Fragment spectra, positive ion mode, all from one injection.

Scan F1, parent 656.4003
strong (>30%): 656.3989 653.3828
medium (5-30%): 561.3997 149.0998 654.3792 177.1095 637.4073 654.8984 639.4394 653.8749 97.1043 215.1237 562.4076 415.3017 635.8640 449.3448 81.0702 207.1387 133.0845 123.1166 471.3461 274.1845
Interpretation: By mass alone: 123.1166 C9H15+, 81.0702 C6H9+. Eluted at 5.8 min.

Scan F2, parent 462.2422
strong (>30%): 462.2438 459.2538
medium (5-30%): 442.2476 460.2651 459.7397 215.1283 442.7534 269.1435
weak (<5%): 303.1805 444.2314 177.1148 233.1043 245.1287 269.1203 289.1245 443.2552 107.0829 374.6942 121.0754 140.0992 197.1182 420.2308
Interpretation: Precursor loses H2O to 444.2314. Eluted at 3.8 min.

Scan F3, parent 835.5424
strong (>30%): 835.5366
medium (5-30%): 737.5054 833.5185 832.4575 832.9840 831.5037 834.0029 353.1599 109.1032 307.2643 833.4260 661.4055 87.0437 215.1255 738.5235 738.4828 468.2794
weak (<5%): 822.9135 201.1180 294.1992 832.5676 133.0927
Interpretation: By mass alone: 87.0437 C4H7O2+. Eluted at 5.8 min.

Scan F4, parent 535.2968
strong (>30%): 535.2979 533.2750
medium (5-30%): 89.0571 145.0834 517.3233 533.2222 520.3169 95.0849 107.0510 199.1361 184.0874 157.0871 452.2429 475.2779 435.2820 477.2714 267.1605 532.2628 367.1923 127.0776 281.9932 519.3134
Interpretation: Precursor loses C2H4O2 to 475.2779. By mass alone: 95.0849 C7H11+. Eluted at 4.1 min.

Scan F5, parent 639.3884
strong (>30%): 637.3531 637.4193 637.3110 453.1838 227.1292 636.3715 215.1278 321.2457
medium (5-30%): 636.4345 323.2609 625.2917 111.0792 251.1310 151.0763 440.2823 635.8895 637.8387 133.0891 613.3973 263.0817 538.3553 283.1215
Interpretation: By mass alone: 151.0763 C9H11O2+. Eluted at 5.1 min.

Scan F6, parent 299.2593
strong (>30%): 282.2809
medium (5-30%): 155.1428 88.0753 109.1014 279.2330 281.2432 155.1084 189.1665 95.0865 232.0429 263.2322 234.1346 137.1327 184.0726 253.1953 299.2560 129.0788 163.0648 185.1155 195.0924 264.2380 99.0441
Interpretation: Ion formula C18H35O3+; adduct and structure open. A better scan would help confirm this. Some main peaks are unassigned, so the spectrum may be mixed. Eluted at 5.4 min.

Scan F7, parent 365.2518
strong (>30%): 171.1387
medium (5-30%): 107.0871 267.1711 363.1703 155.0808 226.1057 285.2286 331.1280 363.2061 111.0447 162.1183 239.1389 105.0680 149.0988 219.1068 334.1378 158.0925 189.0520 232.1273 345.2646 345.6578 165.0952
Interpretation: By mass alone: 171.1387 C10H19O2+, 158.0925 C6H12N3O2+, 111.0447 C6H7O2+. Eluted at 4.7 min.

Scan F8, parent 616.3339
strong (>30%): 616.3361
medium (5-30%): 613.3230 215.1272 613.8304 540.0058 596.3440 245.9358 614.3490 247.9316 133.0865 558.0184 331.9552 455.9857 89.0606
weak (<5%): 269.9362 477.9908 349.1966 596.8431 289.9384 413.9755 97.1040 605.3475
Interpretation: By mass alone: 133.0865 C6H13O3+, 89.0606 C4H9O2+. Commonly read as 133.0865 (polyethylene glycol unit), 89.0606 (polyethylene glycol unit), though other structures fit. Eluted at 4.0 min.

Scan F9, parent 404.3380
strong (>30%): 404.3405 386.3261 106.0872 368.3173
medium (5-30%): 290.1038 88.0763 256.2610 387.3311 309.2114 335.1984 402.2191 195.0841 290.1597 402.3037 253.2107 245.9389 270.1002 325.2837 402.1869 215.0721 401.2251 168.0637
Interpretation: Precursor loses 2 H2O to 368.3173. Candidate ion formulas, none certain: C22H46NO5+, score 0.76. If right, neutral C22H45NO5, [M+H]+. Assuming C22H46NO5+: fragment formulas: 386.3261 C22H44NO4+, 368.3173 C22H42NO3+, 106.0872 C4H12NO2+, 88.0763 C4H10NO+. Eluted at 4.7 min.

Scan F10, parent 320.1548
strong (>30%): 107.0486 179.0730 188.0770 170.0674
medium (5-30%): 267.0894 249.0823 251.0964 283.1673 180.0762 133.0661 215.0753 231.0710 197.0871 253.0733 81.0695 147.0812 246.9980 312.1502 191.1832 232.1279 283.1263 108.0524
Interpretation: By mass alone: 81.0695 C6H9+. Eluted at 4.2 min.

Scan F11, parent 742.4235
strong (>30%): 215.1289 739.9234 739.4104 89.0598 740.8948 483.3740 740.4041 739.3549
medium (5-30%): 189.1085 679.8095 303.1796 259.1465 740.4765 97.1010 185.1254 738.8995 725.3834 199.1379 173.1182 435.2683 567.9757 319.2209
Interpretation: By mass alone: 173.1182 C9H17O3+, 97.1010 C7H13+, 89.0598 C4H9O2+. Commonly read as 89.0598 (polyethylene glycol unit), though other structures fit. Eluted at 5.2 min.

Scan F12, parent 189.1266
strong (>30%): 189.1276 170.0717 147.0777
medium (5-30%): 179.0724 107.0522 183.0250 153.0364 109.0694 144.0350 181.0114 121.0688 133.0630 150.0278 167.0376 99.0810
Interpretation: Ion formula probably C13H17O+. May be an in-source fragment. Eluted at 4.2 min.

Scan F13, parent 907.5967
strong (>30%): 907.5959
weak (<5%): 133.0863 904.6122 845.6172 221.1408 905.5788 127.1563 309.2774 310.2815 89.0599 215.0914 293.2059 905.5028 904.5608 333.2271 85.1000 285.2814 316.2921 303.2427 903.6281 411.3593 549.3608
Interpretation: By mass alone: 133.0863 C6H13O3+, 89.0599 C4H9O2+. Commonly read as 133.0863 (polyethylene glycol unit), 89.0599 (polyethylene glycol unit), though other structures fit. Eluted at 7.1 min.

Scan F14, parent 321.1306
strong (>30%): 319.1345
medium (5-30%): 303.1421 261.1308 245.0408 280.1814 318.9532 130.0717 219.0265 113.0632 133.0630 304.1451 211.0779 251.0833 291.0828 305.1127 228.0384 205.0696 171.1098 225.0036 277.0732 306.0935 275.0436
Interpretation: Ion formula probably C12H26KO7+. This ion alone may not settle the call. Some main peaks are unassigned, so the spectrum may be mixed. Eluted at 1.6 min.

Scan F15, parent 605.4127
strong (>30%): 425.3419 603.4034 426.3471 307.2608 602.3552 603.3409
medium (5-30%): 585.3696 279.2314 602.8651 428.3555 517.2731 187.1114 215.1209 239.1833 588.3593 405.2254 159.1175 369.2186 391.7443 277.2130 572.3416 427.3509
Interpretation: By mass alone: 159.1175 C12H15+. Eluted at 5.9 min.
